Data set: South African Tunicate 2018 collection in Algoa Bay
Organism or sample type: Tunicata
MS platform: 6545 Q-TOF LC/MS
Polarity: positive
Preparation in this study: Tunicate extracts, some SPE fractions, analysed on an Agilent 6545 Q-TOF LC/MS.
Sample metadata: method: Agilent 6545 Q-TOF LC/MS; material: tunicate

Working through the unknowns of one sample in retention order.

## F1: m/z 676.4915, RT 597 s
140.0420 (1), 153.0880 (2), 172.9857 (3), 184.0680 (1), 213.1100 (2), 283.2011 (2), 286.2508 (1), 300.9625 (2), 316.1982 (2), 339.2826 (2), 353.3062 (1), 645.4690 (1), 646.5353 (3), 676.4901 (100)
Ion formula probably C38H71KNO6+. Another ion of the same compound would help confirm this.

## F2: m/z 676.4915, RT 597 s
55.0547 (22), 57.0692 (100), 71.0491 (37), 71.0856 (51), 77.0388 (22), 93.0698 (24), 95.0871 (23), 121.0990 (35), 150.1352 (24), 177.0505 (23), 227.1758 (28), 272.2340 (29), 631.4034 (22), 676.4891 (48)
Ion formula probably C38H71KNO6+. Another ion of the same compound would help confirm this.
Annotated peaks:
- 55.0547 C4H7+
- 57.0692 C4H9+
- 71.0491 C4H7O+
- 71.0856 C5H11+
- 77.0388 C6H5+
- 93.0698 C7H9+
- 676.4891 precursor

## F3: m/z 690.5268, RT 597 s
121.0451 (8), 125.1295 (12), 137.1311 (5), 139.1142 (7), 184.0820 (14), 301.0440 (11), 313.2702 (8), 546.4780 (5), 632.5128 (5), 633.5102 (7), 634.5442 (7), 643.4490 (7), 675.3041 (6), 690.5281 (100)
Ion formula probably C34H74NO12+. The selected precursor is its M+2 isotope peak.

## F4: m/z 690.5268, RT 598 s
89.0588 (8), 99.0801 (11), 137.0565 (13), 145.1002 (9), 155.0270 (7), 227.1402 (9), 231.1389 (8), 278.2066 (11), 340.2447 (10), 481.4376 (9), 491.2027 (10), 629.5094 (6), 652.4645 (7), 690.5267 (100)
Low-mass fragments fit 145.1002 C11H13+, 99.0801 C6H11O+, 89.0588 C4H9O2+. No confident formula. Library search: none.

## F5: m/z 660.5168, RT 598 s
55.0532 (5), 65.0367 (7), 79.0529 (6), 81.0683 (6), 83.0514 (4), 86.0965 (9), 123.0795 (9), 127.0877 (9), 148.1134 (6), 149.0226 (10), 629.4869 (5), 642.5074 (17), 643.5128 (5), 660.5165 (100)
Ion formula probably C38H71NNaO6+. Another ion of the same compound would help confirm this.

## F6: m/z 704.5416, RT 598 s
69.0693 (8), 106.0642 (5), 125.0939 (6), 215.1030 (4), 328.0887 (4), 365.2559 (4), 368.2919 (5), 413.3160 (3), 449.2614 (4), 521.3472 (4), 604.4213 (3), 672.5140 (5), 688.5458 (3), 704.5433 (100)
Precursor loses CH4O to 672.5140. Low-mass fragments fit 106.0642 C7H8N+, 69.0693 C5H9+. No confident formula. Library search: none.

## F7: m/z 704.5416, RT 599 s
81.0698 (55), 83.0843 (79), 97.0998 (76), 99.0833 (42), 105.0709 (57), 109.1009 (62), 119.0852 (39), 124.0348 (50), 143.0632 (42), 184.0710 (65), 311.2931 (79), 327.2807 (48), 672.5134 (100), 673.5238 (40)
Precursor loses CH4O to 672.5134. Low-mass fragments fit 119.0852 C9H11+, 109.1009 C8H13+, 97.0998 C7H13+, 83.0843 C6H11+, 81.0698 C6H9+. No confident formula. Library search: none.

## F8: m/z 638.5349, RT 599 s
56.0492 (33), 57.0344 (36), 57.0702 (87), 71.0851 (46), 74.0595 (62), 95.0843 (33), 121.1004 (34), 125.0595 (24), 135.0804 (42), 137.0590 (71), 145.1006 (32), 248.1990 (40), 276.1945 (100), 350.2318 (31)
Ion formula probably C38H72NO6+. A better scan would help confirm this.
Annotated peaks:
- 56.0492 C3H6N+
- 57.0702 C4H9+
- 71.0851 C5H11+
- 74.0595 C3H8NO+
- 95.0843 C7H11+
- 121.1004 C9H13+
- 125.0595 C7H9O2+
- 135.0804 C9H11O+
- 137.0590 C8H9O2+
- 145.1006 C11H13+
- 248.1990 C16H26NO+
- 276.1945 C17H26NO2+
- 350.2318 C20H32NO4+

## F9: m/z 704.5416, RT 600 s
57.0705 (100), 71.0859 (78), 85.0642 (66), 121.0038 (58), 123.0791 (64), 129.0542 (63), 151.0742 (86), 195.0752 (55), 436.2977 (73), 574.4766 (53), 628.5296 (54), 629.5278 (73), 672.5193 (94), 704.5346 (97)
Low-mass fragments fit 129.0542 C6H9O3+, 71.0859 C5H11+. No confident formula. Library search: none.

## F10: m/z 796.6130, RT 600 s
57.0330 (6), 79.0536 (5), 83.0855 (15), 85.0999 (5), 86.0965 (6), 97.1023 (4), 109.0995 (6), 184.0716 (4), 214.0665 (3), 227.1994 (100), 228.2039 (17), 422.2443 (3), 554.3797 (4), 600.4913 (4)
Low-mass fragments fit 86.0965 C5H12N+, 83.0855 C6H11+, 57.0330 C3H5O+. No confident formula. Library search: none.

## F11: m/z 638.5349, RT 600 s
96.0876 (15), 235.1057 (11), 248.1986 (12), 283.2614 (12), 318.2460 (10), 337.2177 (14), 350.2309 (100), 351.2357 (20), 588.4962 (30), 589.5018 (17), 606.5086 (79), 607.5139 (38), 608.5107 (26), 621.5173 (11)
Ion formula probably C38H72NO6+.
Annotated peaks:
- 248.1986 C16H26NO+
- 283.2614 C18H35O2+
- 350.2309 C20H32NO4+
- 588.4962 C37H66NO4+ (loss of CH6O2)
- 589.5018 C37H67NO4+•
- 606.5086 C37H68NO5+ (loss of CH4O)

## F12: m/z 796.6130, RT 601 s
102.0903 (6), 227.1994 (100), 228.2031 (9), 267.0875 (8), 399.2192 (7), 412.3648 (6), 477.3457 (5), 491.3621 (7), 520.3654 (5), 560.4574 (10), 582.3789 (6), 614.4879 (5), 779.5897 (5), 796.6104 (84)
Ion formula probably C46H85NO7P+. The selected precursor is its M+2 isotope peak.

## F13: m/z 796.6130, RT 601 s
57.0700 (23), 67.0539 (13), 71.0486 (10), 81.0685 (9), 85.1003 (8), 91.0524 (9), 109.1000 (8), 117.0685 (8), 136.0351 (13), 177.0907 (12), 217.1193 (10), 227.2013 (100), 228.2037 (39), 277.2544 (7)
Ion formula probably C42H86NO12+.

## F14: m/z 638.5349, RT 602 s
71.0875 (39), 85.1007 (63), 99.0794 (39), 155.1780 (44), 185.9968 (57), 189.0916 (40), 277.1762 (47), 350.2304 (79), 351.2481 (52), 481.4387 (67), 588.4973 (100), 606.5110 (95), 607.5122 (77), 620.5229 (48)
Ion formula probably C38H72NO6+.

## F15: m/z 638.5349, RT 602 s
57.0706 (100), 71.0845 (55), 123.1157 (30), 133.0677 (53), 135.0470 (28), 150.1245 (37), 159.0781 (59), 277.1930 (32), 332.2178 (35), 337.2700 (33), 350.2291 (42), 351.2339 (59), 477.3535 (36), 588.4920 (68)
Ion formula probably C38H72NO6+. A better scan would help confirm this. Much of the strong signal is not assigned to this ion.

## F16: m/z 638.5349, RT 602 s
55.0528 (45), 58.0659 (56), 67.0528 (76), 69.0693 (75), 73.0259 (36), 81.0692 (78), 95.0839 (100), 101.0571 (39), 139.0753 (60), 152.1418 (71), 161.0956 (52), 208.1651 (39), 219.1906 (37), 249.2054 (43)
Ion formula probably C38H72NO6+.

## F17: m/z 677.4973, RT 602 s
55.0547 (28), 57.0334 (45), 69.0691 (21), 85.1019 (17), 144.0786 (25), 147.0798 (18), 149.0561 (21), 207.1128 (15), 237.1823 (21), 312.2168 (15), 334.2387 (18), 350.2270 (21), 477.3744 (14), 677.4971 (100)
Ion formula probably C38H70NaO8+. Another ion of the same compound would help confirm this.
Annotated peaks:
- 55.0547 C4H7+
- 57.0334 C3H5O+
- 69.0691 C5H9+
- 147.0798 C10H11O+
- 149.0561 C7H10NaO2+
- 237.1823 C13H26NaO2+
- 477.3744 C26H53O7+
- 677.4971 precursor

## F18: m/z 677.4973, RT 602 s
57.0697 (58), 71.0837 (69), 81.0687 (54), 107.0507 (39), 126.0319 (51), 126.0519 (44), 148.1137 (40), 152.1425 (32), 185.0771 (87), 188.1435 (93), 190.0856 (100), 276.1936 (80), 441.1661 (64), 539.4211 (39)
Ion formula probably C38H70NaO8+. Another ion of the same compound would help confirm this. Much of the strong signal is not assigned to this ion.

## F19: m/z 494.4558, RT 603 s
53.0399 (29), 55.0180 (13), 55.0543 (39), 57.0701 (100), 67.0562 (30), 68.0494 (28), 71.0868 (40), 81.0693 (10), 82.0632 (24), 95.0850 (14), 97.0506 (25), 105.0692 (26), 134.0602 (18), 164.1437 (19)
Low-mass fragments fit 105.0692 C8H9+, 95.0850 C7H11+, 81.0693 C6H9+, 68.0494 C4H6N+, 57.0701 C4H9+, 55.0543 C4H7+, 55.0180 C3H3O+. No confident formula. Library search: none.

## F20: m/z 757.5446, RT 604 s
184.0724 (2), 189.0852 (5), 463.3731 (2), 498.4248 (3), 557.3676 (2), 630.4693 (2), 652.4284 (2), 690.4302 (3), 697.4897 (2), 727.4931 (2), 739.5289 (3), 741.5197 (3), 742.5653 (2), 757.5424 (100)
Precursor loses H2O to 739.5289. No confident formula. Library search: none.

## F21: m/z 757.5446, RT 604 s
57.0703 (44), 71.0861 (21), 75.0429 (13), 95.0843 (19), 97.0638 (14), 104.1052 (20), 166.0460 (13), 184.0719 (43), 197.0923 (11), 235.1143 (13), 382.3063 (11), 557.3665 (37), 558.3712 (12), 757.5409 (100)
Low-mass fragments fit 95.0843 C7H11+, 75.0429 C3H7O2+, 71.0861 C5H11+, 57.0703 C4H9+. No confident formula. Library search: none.

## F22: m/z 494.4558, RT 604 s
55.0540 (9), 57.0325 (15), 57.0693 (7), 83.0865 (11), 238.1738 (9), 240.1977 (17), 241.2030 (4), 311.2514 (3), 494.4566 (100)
Low-mass fragments fit 57.0693 C4H9+, 57.0325 C3H5O+, 55.0540 C4H7+. No confident formula. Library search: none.

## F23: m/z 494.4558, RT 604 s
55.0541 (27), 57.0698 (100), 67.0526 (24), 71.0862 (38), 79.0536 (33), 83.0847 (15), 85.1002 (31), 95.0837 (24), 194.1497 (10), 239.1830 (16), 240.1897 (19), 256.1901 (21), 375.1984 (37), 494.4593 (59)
Low-mass fragments fit 85.1002 C6H13+, 83.0847 C6H11+, 79.0536 C6H7+, 57.0698 C4H9+, 55.0541 C4H7+. No confident formula. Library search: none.

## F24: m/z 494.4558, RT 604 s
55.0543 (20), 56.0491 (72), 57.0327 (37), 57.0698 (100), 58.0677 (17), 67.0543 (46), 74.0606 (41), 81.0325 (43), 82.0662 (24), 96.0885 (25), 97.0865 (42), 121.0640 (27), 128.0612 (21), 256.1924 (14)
Ranked ion formulas (unconfirmed): C31H60NO3+ (score 0.77, explains 68%). If C31H60NO3+: peaks explained: 121.0640 C8H9O+, 81.0325 C5H5O+, 74.0606 C3H8NO+, 67.0543 C5H7+, 57.0698 C4H9+, 57.0327 C3H5O+, 56.0491 C3H6N+, 55.0543 C4H7+. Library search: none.

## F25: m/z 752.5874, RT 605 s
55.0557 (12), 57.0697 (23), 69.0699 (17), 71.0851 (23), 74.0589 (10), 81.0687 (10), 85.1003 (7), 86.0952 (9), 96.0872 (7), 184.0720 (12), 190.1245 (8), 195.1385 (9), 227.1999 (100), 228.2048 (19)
Ion formula probably C40H82NO11+.
Annotated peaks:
- 57.0697 C4H9+
- 69.0699 C5H9+
- 71.0851 C5H11+
- 81.0687 C6H9+
- 85.1003 C6H13+
- 227.1999 C14H27O2+
Structure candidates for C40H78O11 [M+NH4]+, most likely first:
- CCCCCCCCCCCC(=O)OCCOCCOCCOCCOCCOCCOCCOCCOC(=O)CCCCCCCCCCC: 20%
- not listed: 80%

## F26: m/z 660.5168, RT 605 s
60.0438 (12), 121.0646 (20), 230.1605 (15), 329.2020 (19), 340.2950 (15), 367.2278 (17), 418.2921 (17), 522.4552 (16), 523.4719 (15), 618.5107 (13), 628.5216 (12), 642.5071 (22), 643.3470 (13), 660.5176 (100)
Ion formula probably C38H71NNaO6+. Another ion of the same compound would help confirm this.

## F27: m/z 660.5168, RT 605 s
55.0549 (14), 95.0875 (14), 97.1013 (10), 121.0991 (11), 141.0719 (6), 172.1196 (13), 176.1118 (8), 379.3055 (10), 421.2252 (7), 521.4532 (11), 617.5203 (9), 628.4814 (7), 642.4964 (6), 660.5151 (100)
Ion formula probably C38H71NNaO6+. Another ion of the same compound would help confirm this.

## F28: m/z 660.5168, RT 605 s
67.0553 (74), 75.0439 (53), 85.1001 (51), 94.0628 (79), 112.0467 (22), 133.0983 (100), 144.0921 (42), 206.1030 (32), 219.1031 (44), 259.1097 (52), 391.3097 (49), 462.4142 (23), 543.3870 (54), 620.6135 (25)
Ion formula probably C38H71NNaO6+. Another ion of the same compound would help confirm this.
Annotated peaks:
- 75.0439 C3H7O2+
- 85.1001 C6H13+
- 94.0628 C4H9NNa+
- 144.0921 C11H12+•
- 462.4142 C26H56NO5+

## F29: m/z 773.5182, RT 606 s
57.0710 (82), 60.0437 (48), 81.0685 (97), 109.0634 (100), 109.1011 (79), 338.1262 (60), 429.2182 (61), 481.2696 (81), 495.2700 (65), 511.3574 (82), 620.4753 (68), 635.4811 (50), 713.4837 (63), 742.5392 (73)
Low-mass fragments fit 109.1011 C8H13+, 60.0437 C2H6NO+. No confident formula. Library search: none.
